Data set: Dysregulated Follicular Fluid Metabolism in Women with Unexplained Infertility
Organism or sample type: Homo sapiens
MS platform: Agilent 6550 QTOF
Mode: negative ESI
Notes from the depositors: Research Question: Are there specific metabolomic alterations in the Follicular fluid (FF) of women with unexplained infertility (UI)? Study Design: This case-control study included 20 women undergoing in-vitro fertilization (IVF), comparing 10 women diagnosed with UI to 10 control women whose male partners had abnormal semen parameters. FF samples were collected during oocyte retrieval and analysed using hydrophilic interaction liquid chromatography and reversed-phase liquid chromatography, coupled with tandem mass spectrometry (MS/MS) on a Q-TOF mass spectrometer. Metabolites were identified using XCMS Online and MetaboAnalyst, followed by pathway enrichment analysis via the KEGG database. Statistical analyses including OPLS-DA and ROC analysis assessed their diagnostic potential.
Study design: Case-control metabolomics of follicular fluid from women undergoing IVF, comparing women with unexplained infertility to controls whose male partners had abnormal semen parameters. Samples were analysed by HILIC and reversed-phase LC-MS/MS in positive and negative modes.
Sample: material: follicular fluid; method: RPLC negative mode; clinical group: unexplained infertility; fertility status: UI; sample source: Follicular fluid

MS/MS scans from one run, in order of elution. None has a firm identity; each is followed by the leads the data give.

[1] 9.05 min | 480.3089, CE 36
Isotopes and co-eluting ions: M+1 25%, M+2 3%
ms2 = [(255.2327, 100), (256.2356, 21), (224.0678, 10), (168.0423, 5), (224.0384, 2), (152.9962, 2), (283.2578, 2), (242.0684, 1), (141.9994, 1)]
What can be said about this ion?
Tentative composition C23H47NO7P-. This scan alone may not settle the call.

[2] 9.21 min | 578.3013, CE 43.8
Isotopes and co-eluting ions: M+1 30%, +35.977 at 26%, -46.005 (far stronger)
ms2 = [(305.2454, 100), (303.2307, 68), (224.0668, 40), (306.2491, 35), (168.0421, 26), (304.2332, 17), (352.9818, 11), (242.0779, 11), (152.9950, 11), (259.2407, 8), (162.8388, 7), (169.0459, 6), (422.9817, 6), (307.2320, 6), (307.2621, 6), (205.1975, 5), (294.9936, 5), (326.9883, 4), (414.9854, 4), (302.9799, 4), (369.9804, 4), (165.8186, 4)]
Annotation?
Tentative composition C25H48F3NO8P-. Another ion of the same compound would help confirm this. (p = 0.50)

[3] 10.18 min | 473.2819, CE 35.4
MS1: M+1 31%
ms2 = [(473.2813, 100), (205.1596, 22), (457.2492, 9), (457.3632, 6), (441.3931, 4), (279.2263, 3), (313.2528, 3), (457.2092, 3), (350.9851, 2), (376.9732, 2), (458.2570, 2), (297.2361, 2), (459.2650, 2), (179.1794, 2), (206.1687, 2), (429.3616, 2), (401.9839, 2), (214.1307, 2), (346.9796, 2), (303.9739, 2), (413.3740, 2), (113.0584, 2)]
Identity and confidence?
Tentative composition C28H42O4P-. This scan alone may not settle the call.

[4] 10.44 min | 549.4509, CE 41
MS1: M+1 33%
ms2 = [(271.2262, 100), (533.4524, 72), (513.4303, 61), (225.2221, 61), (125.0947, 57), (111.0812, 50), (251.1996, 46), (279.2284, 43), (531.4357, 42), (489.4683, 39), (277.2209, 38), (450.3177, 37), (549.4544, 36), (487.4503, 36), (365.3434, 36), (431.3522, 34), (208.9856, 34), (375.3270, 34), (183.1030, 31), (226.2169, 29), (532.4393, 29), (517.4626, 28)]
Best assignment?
Mass differences fit 2 H2O to 513.4303. Tentative composition C34H61O5-. This scan alone may not settle the call.

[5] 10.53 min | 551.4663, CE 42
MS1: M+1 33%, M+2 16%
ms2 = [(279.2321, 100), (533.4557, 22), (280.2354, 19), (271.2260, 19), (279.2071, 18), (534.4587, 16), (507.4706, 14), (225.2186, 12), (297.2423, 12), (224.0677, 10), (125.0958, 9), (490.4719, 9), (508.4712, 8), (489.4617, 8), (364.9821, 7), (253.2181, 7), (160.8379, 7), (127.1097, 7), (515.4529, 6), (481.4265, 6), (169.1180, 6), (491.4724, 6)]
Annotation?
Mass differences fit H2O to 533.4557. Ranked ion formulas (unconfirmed): C34H63O5- 0.83. Top candidate: [M-H]- of C34H64O5. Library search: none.

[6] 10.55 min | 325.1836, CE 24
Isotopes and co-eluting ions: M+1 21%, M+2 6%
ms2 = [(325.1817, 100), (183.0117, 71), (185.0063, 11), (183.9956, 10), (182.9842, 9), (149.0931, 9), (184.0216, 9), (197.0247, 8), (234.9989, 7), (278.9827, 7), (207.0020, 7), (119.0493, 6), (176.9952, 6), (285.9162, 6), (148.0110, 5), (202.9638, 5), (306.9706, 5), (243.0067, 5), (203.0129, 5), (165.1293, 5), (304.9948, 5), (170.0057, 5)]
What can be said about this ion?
Tentative composition C18H29O3S-. This spectrum alone may not be enough to confirm it. (p = 0.67).
Candidates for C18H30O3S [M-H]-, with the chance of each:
  4-dodecan-3-ylbenzenesulfonic acid, CCCCCCCCCC(CC)c1ccc(S(=O)(=O)O)cc1: 12%
  2-dodecylbenzenesulfonic acid, CCCCCCCCCCCCc1ccccc1S(=O)(=O)O: 5%
  4-dodecan-6-ylbenzenesulfonic acid, CCCCCCC(CCCCC)c1ccc(S(=O)(=O)O)cc1: 5%
  4-dodecan-5-ylbenzenesulfonic acid, CCCCCCCC(CCCC)c1ccc(S(=O)(=O)O)cc1: 4%
  Dodecylbenzenesulfonic acid, CCCCCCCCCCCCc1ccc(S(=O)(=O)O)cc1: 4%
  other: 70%

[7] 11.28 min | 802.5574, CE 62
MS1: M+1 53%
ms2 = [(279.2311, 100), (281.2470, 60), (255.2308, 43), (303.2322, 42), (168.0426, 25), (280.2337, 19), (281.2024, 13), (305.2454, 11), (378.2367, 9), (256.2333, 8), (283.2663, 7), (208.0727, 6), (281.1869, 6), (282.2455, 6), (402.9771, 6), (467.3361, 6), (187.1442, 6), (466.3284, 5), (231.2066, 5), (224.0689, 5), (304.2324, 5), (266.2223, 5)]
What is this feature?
Probably PC 34:2, C42H80NO8P, as [M+HCOO]-. (p = 0.89)

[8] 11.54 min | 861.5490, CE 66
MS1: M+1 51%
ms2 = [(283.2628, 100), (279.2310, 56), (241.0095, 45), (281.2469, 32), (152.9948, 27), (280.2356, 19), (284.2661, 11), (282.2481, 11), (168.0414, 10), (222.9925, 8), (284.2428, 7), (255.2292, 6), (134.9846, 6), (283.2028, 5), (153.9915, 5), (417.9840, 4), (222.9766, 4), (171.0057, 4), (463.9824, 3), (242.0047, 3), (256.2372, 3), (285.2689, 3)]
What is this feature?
Likely formula C45H83O13P ([M-H]-, ion C45H82O13P-). Likely class: Glycerophospholipids. This scan alone may not settle the call. (p = 0.88)

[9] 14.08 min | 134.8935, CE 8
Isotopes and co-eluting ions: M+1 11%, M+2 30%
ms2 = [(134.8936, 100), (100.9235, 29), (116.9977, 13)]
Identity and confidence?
Reads as inorganic or metal-containing ion. (p = 0.80)

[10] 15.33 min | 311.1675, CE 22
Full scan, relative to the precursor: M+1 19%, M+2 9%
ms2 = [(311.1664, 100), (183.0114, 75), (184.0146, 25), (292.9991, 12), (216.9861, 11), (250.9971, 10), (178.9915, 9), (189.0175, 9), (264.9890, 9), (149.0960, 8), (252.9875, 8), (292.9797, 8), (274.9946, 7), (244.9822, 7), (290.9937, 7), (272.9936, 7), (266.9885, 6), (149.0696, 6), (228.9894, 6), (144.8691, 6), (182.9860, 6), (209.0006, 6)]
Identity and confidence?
Tentative composition C17H27O3S-. This spectrum alone may not be enough to confirm it.

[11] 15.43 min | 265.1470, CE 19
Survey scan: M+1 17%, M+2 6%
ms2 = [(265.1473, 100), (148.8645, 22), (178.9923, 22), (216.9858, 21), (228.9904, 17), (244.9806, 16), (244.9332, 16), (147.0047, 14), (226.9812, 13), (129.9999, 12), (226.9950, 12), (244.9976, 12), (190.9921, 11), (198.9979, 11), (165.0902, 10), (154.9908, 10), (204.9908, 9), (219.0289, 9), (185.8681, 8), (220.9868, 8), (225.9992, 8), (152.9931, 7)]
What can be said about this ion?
No confident formula. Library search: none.

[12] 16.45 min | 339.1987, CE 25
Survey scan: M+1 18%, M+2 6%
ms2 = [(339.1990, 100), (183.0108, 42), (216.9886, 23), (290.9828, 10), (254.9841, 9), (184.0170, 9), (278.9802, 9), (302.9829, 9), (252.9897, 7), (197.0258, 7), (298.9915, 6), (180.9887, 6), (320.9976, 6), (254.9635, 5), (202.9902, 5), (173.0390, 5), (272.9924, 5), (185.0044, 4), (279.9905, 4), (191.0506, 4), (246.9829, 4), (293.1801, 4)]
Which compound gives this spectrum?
Tentative composition C19H31O3S-. This scan alone may not settle the call.

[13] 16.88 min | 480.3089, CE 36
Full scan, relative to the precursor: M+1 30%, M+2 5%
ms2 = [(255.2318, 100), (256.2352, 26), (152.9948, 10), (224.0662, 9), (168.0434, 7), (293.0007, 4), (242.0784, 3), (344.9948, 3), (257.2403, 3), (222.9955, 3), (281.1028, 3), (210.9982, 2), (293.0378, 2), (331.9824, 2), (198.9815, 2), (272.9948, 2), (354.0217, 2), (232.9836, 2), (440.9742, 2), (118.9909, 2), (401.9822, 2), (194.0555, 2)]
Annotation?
Likely formula C23H48NO7P ([M-H]-, ion C23H47NO7P-). This scan alone may not settle the call. (p = 0.77).
Candidates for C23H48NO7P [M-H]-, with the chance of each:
  CCCCCCCCCCCCCCCC(=O)OCC(O)COP(=O)(O)OCCN(C)C: 18%
  CCCCCCCCCCCCCCCC(=O)OC(COCC)COP(=O)(O)OCCN: 4%
  other: 78%
